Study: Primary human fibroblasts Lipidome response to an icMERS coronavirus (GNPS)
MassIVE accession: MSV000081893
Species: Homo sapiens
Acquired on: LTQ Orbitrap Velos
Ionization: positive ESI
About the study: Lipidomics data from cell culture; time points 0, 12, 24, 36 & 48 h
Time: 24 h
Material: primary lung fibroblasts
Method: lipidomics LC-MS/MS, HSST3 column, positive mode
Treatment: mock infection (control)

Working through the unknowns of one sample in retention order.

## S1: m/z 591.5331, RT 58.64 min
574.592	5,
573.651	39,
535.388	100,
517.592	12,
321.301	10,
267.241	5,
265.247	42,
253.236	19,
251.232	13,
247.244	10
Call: Best ion formula, uncertain: C38H71O4+.

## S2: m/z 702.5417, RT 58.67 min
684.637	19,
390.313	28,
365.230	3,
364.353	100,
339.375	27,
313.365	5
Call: Ion formula C39H77NO7P+; adduct and structure open. A better scan would help confirm this. Much of the strong signal is not assigned to this ion.

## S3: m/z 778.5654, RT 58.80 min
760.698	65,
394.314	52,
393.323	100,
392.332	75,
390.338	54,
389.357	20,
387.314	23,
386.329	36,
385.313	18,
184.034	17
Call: Best ion formula, uncertain: C45H81NO7P+. A better scan would help confirm this.

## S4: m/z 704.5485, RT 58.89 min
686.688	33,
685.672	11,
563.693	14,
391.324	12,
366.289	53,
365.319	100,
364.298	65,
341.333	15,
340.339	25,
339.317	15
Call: A weak lead: PE O-34:2, C39H76NO7P, [M+H]+. What was isolated is the M+2 isotope of that ion. (p = 0.64)

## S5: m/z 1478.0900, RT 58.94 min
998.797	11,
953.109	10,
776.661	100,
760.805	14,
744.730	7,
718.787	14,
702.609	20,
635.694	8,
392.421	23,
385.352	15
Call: Best ion formula, uncertain: C82H156N2NaO14P2+. Another ion of the same compound would help confirm this. Much of the strong signal is not assigned to this ion.

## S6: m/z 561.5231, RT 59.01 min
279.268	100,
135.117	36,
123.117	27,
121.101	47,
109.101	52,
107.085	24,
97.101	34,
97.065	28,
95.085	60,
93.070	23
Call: C37H69O3+; most likely C37H68O3 as [M+H]+. No structure assigned. (p = 0.81).
Fragment ions: 93.070: C7H9+ | 95.085: C7H11+ | 97.065: C6H9O+ | 97.101: C7H13+ | 107.085: C8H11+ | 109.101: C8H13+ | 121.101: C9H13+ | 123.117: C9H15+ | 135.117: C10H15+ | 279.268: C19H35O+

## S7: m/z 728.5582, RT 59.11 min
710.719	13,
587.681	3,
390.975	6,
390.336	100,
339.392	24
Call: C41H79NO7P+; most likely C41H78NO7P as [M+H]+. No structure assigned. Class: Glycerophospholipids. A better scan would help confirm this. (p = 0.92).
Fragment ions: 390.336: C25H44NO2+

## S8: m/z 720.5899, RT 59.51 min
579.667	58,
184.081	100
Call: Best ion formula, uncertain: C40H83NO7P+.

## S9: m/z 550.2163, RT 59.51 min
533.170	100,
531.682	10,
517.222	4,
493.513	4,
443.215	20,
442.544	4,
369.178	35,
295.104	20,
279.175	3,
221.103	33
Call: Likely siloxane background ion. A better scan would help confirm this. (p = 0.93)

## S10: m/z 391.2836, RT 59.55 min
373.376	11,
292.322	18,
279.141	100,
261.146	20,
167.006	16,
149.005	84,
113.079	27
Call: Best ion formula, uncertain: C24H39O4+. A better scan would help confirm this. Much of the strong signal is not assigned to this ion.

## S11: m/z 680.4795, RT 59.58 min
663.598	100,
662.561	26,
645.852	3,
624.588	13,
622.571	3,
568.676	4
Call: Best ion formula, uncertain: C42H67NO4P+. Another ion of the same compound would help confirm this. Much of the strong signal is not assigned to this ion.

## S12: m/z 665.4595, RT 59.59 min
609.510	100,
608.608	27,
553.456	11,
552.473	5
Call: Ion formula C42H64O4P+; adduct and structure open. What was isolated is the M+2 isotope of that ion.

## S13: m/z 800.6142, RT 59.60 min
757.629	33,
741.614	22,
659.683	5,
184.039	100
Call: Best ion formula, uncertain: C45H87NO8P+. Class: Glycerophospholipids. (p = 0.87).
Fragment ions: 184.039: C11H6NO2+ | 741.614: C44H86O6P+

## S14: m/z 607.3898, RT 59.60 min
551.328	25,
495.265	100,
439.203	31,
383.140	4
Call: C38H56O4P+; most likely C38H55O4P as [M+H]+. No structure assigned. Class: Organic phosphoric acids and derivatives. (p = 0.88).
Fragment ions: 439.203: C26H32O4P+ | 495.265: C30H40O4P+ | 551.328: C34H48O4P+
Candidates for C38H55O4P [M+H]+, with the chance of each: CC(C)(C)c1ccc(OP(=O)(Oc2ccc(C(C)(C)C)cc2C(C)(C)C)Oc2ccc(C(C)(C)C)cc2C(C)(C)C)cc1 (in silico): 0.16 | (2-tert-butylphenyl) bis(2,4-ditert-butylphenyl) phosphate, CC(C)(C)c1ccc(OP(=O)(Oc2ccccc2C(C)(C)C)Oc2ccc(C(C)(C)C)cc2C(C)(C)C)c(C(C)(C)C)c1: 0.04 | something else: 0.80

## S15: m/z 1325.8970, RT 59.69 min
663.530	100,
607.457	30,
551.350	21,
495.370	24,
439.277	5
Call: Best ion formula, uncertain: C84H127O8P2+. Another ion of the same compound would help confirm this. Much of the strong signal is not assigned to this ion.

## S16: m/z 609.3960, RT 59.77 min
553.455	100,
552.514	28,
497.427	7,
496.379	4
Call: Best ion formula, uncertain: C38H56O4P+. What was isolated is the M+2 isotope of that ion.

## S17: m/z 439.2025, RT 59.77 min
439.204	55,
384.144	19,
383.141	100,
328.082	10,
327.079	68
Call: C26H32O4P+; most likely C26H31O4P as [M+H]+. No structure assigned. (p = 0.78).
Fragment ions: 327.079: C18H16O4P+ | 383.141: C22H24O4P+ | 439.204: precursor
Candidates for C26H31O4P [M+H]+, with the chance of each: bis(4-tert-butylphenyl) phenyl phosphate, CC(C)(C)c1ccc(OP(=O)(Oc2ccccc2)Oc2ccc(C(C)(C)C)cc2)cc1: 0.30 | bis(2-tert-butylphenyl) phenyl phosphate, CC(C)(C)c1ccccc1OP(=O)(Oc1ccccc1)Oc1ccccc1C(C)(C)C: 0.12 | (2,4-ditert-butylphenyl) diphenyl phosphate, CC(C)(C)c1ccc(OP(=O)(Oc2ccccc2)Oc2ccccc2)c(C(C)(C)C)c1: 0.03 | something else: 0.55

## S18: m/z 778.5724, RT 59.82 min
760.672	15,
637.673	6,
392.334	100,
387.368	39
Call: Ion formula C45H81NO7P+; adduct and structure open. A better scan would help confirm this.

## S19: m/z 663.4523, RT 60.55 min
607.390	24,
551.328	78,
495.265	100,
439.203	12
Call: Likely Tris(2,4-di-tert-butylphenyl)phosphate, CC(C)(C)c1ccc(OP(=O)(Oc2ccc(C(C)(C)C)cc2C(C)(C)C)Oc2ccc(C(C)(C)C)cc2C(C)(C)C)c(C(C)(C)C)c1 or a close isomer (C42H63O4P, [M+H]+). Class: Organic phosphoric acids and derivatives. (p = 0.75).
Fragment ions: 439.203: C26H32O4P+ | 495.265: C30H40O4P+ | 551.328: C34H48O4P+ | 607.390: C38H56O4P+
Candidates for C42H63O4P [M+H]+, with the chance of each: Tris(2,4-di-tert-butylphenyl)phosphate, CC(C)(C)c1ccc(OP(=O)(Oc2ccc(C(C)(C)C)cc2C(C)(C)C)Oc2ccc(C(C)(C)C)cc2C(C)(C)C)c(C(C)(C)C)c1: 0.40 | tris(3,5-ditert-butylphenyl) phosphate, CC(C)(C)c1cc(OP(=O)(Oc2cc(C(C)(C)C)cc(C(C)(C)C)c2)Oc2cc(C(C)(C)C)cc(C(C)(C)C)c2)cc(C(C)(C)C)c1: 0.04 | something else: 0.56

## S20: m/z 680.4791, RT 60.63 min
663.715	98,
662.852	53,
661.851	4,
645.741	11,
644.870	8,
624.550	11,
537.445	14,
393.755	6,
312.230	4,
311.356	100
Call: Best ion formula, uncertain: C42H67NO4P+. Another ion of the same compound would help confirm this.

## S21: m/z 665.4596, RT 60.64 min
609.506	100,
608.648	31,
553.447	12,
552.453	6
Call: Best ion formula, uncertain: C42H64O4P+. What was isolated is the M+2 isotope of that ion.

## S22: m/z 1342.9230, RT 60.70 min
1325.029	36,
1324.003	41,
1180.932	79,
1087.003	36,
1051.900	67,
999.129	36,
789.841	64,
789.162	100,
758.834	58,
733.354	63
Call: Best ion formula, uncertain: C84H130NO8P2+. Another ion of the same compound would help confirm this. Much of the strong signal is not assigned to this ion.

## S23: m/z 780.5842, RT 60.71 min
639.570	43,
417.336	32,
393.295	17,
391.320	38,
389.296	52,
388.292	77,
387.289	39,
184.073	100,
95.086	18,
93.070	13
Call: Best ion formula, uncertain: C45H83NO7P+. Class: Glycerophospholipids. (p = 0.86).
Fragment ions: 93.070: C7H9+ | 95.086: C7H11+ | 184.073: C5H15NO4P+ | 387.289: C25H39O3+ | 391.320: C25H43O3+ | 393.295: C24H41O4+ | 417.336: C27H45O3+ | 639.570: C43H75O3+

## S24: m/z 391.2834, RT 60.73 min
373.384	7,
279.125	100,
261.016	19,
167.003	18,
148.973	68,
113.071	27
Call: Best ion formula, uncertain: C24H39O4+. A better scan would help confirm this. Much of the strong signal is not assigned to this ion.

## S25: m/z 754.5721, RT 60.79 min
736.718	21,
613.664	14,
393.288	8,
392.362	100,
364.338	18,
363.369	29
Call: Ion formula C43H81NO7P+; adduct and structure open. Class: Glycerophospholipids. A better scan would help confirm this. (p = 0.98)

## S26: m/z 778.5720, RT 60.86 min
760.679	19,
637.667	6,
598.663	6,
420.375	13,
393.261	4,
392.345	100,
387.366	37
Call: Ion formula C45H81NO7P+; adduct and structure open. Class: Glycerophospholipids. A better scan would help confirm this. (p = 0.98)

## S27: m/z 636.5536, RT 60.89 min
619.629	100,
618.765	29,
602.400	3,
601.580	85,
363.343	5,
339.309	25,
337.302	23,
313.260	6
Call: Likely inorganic or metal-containing ion. (p = 0.80)

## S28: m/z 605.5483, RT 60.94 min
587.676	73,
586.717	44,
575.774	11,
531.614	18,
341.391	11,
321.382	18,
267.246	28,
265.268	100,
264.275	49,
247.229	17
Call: Best ion formula, uncertain: C39H73O4+. A better scan would help confirm this.

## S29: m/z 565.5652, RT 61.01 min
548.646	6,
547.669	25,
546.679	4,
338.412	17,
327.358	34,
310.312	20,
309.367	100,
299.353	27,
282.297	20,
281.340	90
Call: Ion formula C36H73N2O2+; adduct and structure open. A better scan would help confirm this. Much of the strong signal is not assigned to this ion.

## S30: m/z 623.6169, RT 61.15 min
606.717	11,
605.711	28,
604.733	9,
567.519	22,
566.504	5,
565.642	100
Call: Likely inorganic or metal-containing ion. A better scan would help confirm this. (p = 0.78)
